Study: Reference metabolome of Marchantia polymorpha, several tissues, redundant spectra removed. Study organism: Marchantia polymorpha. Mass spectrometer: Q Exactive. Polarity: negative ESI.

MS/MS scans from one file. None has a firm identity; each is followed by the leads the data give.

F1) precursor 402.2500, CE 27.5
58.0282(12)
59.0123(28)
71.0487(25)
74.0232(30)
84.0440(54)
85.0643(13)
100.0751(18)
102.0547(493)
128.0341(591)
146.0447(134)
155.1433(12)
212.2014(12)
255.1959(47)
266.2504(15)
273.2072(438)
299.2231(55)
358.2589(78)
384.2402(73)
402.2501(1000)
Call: Ion formula probably C20H36NO7-.

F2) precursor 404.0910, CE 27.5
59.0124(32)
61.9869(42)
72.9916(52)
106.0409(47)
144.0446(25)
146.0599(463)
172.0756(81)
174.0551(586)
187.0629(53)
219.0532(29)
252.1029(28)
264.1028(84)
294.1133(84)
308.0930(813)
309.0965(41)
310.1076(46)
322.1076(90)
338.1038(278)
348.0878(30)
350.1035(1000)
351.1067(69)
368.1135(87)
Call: Ion formula probably C20H19ClNO6-. Confidence 0.83.
Peak formulas, by exact mass: 264.1028: C17H14NO2-; 308.0930: C18H14NO4- loss of C2H5ClO2; 338.1038: C19H16NO5- loss of CH3ClO; 350.1035: C20H16NO5- loss of H3ClO

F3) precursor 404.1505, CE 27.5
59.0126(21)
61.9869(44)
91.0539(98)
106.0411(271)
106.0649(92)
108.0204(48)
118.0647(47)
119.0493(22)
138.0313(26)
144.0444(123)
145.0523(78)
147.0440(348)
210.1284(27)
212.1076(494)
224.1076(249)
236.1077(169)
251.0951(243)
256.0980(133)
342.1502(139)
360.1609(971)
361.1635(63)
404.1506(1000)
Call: Ion C24H22NO5-, likely [M-H]- of C24H23NO5; structure open.

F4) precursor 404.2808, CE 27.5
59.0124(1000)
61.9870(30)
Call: Ion C24H38NO4-, likely [M-H]- of C24H39NO4; structure open.

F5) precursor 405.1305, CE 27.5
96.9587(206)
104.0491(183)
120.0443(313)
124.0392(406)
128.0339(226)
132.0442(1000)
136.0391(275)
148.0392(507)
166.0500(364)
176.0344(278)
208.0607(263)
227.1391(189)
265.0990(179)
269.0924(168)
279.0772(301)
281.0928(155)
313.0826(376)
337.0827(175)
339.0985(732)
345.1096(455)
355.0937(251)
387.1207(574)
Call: Mass differences fit H2O to 387.1207, C2H4O2 to 345.1096. Formula: undetermined. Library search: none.

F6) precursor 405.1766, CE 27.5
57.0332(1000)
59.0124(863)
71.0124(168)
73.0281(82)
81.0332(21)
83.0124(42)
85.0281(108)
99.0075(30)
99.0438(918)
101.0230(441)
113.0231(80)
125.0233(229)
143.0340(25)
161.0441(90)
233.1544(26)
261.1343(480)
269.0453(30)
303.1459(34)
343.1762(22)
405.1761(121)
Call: Ion formula probably C18H29O10-. The call may need more than this one scan.

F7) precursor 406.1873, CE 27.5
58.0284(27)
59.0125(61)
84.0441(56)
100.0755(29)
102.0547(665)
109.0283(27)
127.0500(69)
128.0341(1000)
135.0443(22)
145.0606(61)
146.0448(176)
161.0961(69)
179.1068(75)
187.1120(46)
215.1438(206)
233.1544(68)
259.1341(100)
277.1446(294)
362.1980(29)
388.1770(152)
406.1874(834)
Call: Ion formula C21H28NO7-; adduct and structure open.

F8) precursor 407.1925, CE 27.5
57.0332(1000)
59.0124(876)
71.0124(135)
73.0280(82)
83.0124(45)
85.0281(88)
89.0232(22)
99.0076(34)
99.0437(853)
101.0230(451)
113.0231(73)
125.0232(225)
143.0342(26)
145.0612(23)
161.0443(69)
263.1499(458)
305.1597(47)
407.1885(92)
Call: Ion formula probably C18H31O10-. The call may need more than this one scan.

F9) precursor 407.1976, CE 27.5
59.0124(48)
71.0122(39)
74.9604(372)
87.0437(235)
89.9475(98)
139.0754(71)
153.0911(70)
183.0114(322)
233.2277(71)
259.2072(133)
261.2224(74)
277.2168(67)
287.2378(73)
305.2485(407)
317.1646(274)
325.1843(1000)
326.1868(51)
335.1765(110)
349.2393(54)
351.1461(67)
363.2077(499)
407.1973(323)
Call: Ion formula probably C24H27N2O4-.

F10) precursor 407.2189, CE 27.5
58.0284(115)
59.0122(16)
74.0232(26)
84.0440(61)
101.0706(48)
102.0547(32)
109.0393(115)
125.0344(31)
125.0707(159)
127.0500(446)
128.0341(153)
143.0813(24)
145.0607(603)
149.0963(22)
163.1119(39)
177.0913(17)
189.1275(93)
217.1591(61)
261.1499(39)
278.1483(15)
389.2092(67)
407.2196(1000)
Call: Ion C21H31N2O6-, likely [M-H]- of C21H32N2O6; structure open.

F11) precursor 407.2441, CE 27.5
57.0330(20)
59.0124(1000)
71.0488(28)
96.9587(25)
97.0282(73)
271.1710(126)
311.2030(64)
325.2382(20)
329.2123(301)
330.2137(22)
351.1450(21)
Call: Ion C23H35O6-, likely [M-H]- of C23H36O6; structure open.

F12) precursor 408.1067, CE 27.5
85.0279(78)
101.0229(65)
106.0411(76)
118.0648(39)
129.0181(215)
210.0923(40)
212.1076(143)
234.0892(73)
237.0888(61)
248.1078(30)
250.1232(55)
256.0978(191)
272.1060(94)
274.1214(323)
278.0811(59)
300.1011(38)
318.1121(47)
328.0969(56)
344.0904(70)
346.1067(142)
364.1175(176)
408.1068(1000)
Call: Mass differences fit CO2 to 364.1175. Low-mass fragments fit 106.0411 C5H4N3-. Formula: undetermined. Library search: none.

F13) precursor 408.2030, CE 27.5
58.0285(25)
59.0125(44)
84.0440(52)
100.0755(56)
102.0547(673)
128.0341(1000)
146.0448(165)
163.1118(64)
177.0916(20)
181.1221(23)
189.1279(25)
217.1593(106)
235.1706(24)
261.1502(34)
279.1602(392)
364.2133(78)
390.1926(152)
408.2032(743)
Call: Ion formula C21H30NO7-; adduct and structure open.

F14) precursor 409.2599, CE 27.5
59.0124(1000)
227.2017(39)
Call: Ion formula probably C23H37O6-.

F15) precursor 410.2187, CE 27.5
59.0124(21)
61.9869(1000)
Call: Ion formula probably C21H32NO7-.

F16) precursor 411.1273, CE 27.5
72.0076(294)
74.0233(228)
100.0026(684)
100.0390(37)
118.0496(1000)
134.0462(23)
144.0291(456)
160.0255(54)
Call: [M-H]- of C15H20N6O8, probably N6-Threonylcarbamoyladenosine, CC(O)C(NC(=O)Nc1ncnc2c1ncn2C1OC(CO)C(O)C1O)C(=O)O. Class: Purine nucleosides. Confidence 0.86.
Peak formulas, by exact mass: 160.0255: C5H6NO5-
Chance of each structure for C15H20N6O8 [M-H]-: N6-Threonylcarbamoyladenosine, CC(O)C(NC(=O)Nc1ncnc2c1ncn2C1OC(CO)C(O)C1O)C(=O)O (86%); other (14%)

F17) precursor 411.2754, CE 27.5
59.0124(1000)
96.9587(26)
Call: Ion C23H39O6-, likely [M-H]- of C23H40O6; structure open.

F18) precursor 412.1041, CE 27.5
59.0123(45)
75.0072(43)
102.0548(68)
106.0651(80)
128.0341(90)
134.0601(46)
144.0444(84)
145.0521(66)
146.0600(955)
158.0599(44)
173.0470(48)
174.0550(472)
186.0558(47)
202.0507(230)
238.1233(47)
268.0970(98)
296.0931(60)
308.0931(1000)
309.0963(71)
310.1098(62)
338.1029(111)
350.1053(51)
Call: Ion formula C21H18NO8-; adduct and structure open.

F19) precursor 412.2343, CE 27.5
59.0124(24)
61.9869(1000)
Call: Ion formula probably C21H34NO7-.

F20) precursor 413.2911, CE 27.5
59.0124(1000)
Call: Ion C23H41O6-, likely [M-H]- of C23H42O6; structure open.

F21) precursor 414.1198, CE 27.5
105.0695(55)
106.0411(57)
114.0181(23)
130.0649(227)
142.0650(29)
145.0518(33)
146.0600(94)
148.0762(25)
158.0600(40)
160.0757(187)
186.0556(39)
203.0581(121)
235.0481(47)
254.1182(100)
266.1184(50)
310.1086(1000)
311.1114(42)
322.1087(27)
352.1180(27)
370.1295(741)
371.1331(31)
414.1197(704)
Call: Ion formula probably C21H20NO8-. Confidence 0.59.
Peak formulas, by exact mass: 266.1184: C17H16NO2-; 310.1086: C18H16NO4-; 370.1295: C20H20NO6- loss of CO2; 414.1197: C21H20NO8- (precursor)

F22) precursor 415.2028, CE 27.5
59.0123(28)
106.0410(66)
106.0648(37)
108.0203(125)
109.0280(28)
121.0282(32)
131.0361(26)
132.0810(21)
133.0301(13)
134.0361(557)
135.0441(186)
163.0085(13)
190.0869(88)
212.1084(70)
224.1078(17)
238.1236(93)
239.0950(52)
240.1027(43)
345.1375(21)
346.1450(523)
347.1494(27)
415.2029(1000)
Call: Low-mass fragments fit 108.0203 C4H2N3O-, 106.0410 C5H4N3-. Formula: undetermined. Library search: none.
